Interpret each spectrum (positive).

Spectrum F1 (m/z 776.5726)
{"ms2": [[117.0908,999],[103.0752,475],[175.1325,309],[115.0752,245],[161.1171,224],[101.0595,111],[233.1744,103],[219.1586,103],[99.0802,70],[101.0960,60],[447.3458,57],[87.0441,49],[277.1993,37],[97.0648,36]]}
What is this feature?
Ion C38H82NO14+, likely [M+NH4]+ of C38H78O14; structure open. Retention time: 9.8 min.
Ranked candidates for C38H78O14 [M+NH4]+: CCOCC(O)COC(C)COC(C)COC(C)COC(C)COC(C)COC(C)COC(C)COC(C)COC(C)COC(C)COC(C)CO (0.13); CC(O)COC(C)COC(C)COC(C)COC(C)COC(C)COC(C)COC(C)COC(C)COC(C)COC(C)COC(C)COCCO (in silico) (0.08); CC(CO)OCC(C)OCC(C)OCC(C)OCC(C)OCC(C)OCC(C)OCC(C)OCC(C)OCC(C)OCC(C)OCC(C)OCCO (in silico) (0.06); something else (0.73)
Peak formulas, by exact mass: 87.0441 C4H7O2+; 99.0802 C6H11O+; 101.0595 C5H9O2+; 101.0960 C6H13O+; 103.0752 C5H11O2+; 115.0752 C6H11O2+; 117.0908 C6H13O2+; 161.1171 C8H17O3+; 175.1325 C9H19O3+; 219.1586 C11H23O4+; 233.1744 C12H25O4+

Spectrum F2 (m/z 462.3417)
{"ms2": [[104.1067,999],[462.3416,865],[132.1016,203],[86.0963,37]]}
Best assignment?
[M+H]+ of C24H47NO7; a weak lead is LDGCC 14:0, CCCCCCCCCCCCCC(=O)OCC(O)COC(OCC[N+](C)(C)C)C(=O)[O-] or something close to it. Retention time: 9.9 min.
Ranked candidates for C24H47NO7 [M+H]+: LDGCC 14:0, CCCCCCCCCCCCCC(=O)OCC(O)COC(OCC[N+](C)(C)C)C(=O)[O-] (0.63); something else (0.37)
Peak formulas, by exact mass: 104.1067 C5H14NO+; 132.1016 C6H14NO2+; 462.3416 precursor

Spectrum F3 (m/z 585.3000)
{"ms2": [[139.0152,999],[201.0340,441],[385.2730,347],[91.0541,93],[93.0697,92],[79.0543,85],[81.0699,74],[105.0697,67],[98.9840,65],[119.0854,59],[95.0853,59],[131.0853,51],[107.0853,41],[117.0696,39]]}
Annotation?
Low-mass fragments fit 131.0853 C10H11+, 119.0854 C9H11+, 105.0697 C8H9+, 95.0853 C7H11+, 93.0697 C7H9+, 91.0541 C7H7+, 81.0699 C6H9+, 79.0543 C6H7+. Retention time: 9.9 min.

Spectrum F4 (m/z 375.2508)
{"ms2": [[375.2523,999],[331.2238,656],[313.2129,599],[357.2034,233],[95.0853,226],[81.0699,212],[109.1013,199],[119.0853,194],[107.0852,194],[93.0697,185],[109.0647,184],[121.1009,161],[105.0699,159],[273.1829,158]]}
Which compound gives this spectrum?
Ion C21H36NaO4+, likely [M+Na]+ of C21H36O4; structure open. Another ion of the same compound would help confirm this. Retention time: 9.8 min.
Peak formulas, by exact mass: 81.0699 C6H9+; 93.0697 C7H9+; 95.0853 C7H11+; 105.0699 C8H9+; 107.0852 C8H11+; 109.0647 C7H9O+; 109.1013 C8H13+; 119.0853 C9H11+; 273.1829 C16H26NaO2+; 313.2129 C19H30NaO2+; 331.2238 C19H32NaO3+; 375.2523 precursor

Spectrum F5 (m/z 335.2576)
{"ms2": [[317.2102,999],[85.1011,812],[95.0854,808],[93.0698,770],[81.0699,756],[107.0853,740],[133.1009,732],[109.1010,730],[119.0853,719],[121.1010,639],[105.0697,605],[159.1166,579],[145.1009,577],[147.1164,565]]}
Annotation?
Composition C21H35O3+; not identified further. Retention time: 9.8 min.
Peak formulas, by exact mass: 81.0699 C6H9+; 85.1011 C6H13+; 93.0698 C7H9+; 95.0854 C7H11+; 105.0697 C8H9+; 107.0853 C8H11+; 109.1010 C8H13+; 119.0853 C9H11+; 133.1009 C10H13+; 145.1009 C11H13+; 147.1164 C11H15+; 159.1166 C12H15+

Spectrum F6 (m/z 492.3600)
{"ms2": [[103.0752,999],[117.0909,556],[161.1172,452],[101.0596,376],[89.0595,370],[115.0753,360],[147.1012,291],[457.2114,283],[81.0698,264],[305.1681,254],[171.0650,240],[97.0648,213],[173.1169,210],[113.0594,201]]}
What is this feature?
Low-mass fragments fit 173.1169 C9H17O3+, 171.0650 C8H11O4+, 161.1172 C8H17O3+, 147.1012 C7H15O3+, 117.0909 C6H13O2+, 115.0753 C6H11O2+, 113.0594 C6H9O2+, 103.0752 C5H11O2+, 101.0596 C5H9O2+, 97.0648 C6H9O+, 89.0595 C4H9O2+, 81.0698 C6H9+. Retention time: 9.8 min.

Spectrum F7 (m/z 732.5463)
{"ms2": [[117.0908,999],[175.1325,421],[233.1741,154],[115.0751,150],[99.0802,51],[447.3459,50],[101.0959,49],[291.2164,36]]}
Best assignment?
Likely PPG (12), CC(O)COC(C)COC(C)COC(C)COC(C)COC(C)COC(C)COC(C)COC(C)COC(C)COC(C)COC(C)CO (C36H74O13, [M+NH4]+). Retention time: 9.8 min.
Ranked candidates for C36H74O13 [M+NH4]+: PPG (12), CC(O)COC(C)COC(C)COC(C)COC(C)COC(C)COC(C)COC(C)COC(C)COC(C)COC(C)COC(C)CO (0.89); something else (0.11)
Peak formulas, by exact mass: 99.0802 C6H11O+; 101.0959 C6H13O+; 115.0751 C6H11O2+; 117.0908 C6H13O2+; 175.1325 C9H19O3+; 233.1741 C12H25O4+

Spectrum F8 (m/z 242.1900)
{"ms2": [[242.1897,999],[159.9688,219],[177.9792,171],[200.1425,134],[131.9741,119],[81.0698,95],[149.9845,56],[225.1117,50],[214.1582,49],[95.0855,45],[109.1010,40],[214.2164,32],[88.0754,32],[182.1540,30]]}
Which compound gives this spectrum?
Composition C17H24N+; not identified further. This scan alone may not settle the call. Retention time: 9.9 min.

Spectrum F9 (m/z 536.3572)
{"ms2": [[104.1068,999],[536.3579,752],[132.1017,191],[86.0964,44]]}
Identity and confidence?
Composition C30H50NO7+; not identified further. This scan alone may not settle the call. Retention time: 9.9 min.
Peak formulas, by exact mass: 86.0964 C5H12N+; 104.1068 C5H14NO+; 132.1017 C6H14NO2+; 536.3579 precursor

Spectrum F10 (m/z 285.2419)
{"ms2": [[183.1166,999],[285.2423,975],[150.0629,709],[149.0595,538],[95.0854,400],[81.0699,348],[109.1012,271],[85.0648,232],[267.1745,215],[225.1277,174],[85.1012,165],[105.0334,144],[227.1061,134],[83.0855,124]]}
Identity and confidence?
Composition C17H33O3+; not identified further. This scan alone may not settle the call. Retention time: 10.0 min.

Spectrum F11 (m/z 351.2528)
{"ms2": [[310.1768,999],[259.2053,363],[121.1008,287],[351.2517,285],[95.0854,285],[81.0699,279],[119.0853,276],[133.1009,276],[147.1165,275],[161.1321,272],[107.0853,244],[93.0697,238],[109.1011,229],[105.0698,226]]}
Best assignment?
Ion C21H35O4+, likely [M+H]+ of C21H34O4; structure open. This scan alone may not settle the call. Retention time: 9.8 min.
Peak formulas, by exact mass: 81.0699 C6H9+; 93.0697 C7H9+; 95.0854 C7H11+; 105.0698 C8H9+; 107.0853 C8H11+; 109.1011 C8H13+; 119.0853 C9H11+; 133.1009 C10H13+; 147.1165 C11H15+; 161.1321 C12H17+; 259.2053 C18H27O+; 351.2517 precursor

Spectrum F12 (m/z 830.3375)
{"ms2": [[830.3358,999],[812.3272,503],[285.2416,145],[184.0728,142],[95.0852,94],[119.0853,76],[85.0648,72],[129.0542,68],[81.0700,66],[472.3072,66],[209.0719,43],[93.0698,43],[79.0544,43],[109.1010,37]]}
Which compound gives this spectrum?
Mass differences fit H2O to 812.3272. Low-mass fragments fit 129.0542 C6H9O3+, 119.0853 C9H11+, 109.1010 C8H13+, 95.0852 C7H11+, 93.0698 C7H9+, 85.0648 C5H9O+, 81.0700 C6H9+, 79.0544 C6H7+. Retention time: 10.0 min.

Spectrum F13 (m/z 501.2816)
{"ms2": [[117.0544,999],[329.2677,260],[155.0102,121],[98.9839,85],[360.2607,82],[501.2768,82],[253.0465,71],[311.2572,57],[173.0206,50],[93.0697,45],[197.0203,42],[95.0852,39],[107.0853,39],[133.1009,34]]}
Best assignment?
A weak lead: LPG 16:0;O, C22H45O10P, [M+H]+. Retention time: 9.7 min.
Peak formulas, by exact mass: 93.0697 C7H9+; 98.9839 H4O4P+; 117.0544 C5H9O3+; 155.0102 C3H8O5P+; 173.0206 C3H10O6P+; 197.0203 C5H10O6P+; 253.0465 C8H14O7P+; 311.2572 C19H35O3+; 329.2677 C19H37O4+; 501.2768 precursor

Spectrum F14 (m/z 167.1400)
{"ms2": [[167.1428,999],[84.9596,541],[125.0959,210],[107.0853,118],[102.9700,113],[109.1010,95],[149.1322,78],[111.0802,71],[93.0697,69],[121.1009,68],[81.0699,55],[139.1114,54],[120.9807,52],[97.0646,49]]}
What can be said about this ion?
Best ion formula, uncertain: C11H19O+. Retention time: 9.9 min.
Peak formulas, by exact mass: 81.0699 C6H9+; 93.0697 C7H9+; 97.0646 C6H9O+; 107.0853 C8H11+; 109.1010 C8H13+; 111.0802 C7H11O+; 125.0959 C8H13O+; 139.1114 C9H15O+; 149.1322 C11H17+; 167.1428 precursor

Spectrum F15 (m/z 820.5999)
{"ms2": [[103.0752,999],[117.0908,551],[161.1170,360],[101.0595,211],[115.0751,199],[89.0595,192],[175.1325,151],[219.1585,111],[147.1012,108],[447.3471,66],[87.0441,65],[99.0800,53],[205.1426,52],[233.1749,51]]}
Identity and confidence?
Best ion formula, uncertain: C40H86NO15+. Retention time: 9.7 min.
Ranked candidates for C40H82O15 [M+NH4]+: CC(CO)OCC(C)OCC(C)OCC(C)OCC(C)OCC(C)OCC(C)OCC(C)OCC(C)OCC(C)OCC(C)OCC(C)OCCOCCO (in silico) (0.10); something else (0.90)
Peak formulas, by exact mass: 87.0441 C4H7O2+; 89.0595 C4H9O2+; 99.0800 C6H11O+; 101.0595 C5H9O2+; 103.0752 C5H11O2+; 115.0751 C6H11O2+; 117.0908 C6H13O2+; 147.1012 C7H15O3+; 161.1170 C8H17O3+; 175.1325 C9H19O3+; 205.1426 C10H21O4+; 219.1585 C11H23O4+; 233.1749 C12H25O4+; 447.3471 C28H47O4+
